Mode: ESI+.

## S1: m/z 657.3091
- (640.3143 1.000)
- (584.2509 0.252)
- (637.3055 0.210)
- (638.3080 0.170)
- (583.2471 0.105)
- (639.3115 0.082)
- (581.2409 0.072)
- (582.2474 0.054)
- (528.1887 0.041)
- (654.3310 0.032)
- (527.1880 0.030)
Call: Precursor loses HF to 637.3055. Eluted at 158 s.

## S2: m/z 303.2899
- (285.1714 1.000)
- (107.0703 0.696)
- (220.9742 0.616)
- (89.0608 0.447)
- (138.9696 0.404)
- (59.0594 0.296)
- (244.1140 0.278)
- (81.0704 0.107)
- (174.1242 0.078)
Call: Tentative composition C18H39O3+. Another ion of the same compound would help confirm this. Eluted at 170 s.

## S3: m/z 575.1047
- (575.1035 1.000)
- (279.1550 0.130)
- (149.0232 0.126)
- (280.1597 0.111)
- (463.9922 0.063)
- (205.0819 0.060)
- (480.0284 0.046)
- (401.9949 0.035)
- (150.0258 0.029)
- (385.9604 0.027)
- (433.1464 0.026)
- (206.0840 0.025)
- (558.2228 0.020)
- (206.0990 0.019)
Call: No confident match or formula. Eluted at 184 s.

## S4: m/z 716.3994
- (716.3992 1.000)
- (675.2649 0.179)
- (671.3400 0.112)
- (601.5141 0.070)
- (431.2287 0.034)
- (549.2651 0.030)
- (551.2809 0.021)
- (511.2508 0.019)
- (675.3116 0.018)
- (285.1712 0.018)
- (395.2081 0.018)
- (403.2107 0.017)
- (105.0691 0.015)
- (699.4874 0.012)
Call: Precursor loses C2H7N to 671.3400. Small ions: 105.0691 C8H9+. Eluted at 220 s.

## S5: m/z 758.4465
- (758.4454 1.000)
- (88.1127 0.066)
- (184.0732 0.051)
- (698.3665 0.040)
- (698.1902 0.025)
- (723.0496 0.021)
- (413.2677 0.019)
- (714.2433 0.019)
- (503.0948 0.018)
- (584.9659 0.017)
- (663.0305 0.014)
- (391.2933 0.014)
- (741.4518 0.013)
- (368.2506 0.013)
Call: Small ions: 88.1127 C5H14N+. Candidate ion formulas, none certain: C42H64NO11+ 0.13. Eluted at 223 s.

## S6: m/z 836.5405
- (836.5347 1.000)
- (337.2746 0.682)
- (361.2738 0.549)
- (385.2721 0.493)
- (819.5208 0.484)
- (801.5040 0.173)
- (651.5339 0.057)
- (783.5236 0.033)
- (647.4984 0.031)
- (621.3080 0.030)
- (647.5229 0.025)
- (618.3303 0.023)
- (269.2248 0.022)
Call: Precursor loses H2O + NH3 to 801.5040. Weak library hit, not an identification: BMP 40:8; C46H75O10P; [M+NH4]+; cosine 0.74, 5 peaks. Eluted at 278 s.

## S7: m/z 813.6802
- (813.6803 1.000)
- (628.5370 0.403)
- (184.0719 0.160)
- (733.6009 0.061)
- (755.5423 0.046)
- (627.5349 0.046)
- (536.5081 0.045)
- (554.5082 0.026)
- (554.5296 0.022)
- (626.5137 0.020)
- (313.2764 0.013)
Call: Tentative composition C47H94N2O6P+. Eluted at 338 s.

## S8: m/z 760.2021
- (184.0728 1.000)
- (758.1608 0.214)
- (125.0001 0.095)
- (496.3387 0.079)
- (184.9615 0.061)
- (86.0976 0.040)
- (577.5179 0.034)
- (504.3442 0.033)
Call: Reads as siloxane background ion. This scan alone may not settle the call. Eluted at 406 s.

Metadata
Run type: pooled QC
Study: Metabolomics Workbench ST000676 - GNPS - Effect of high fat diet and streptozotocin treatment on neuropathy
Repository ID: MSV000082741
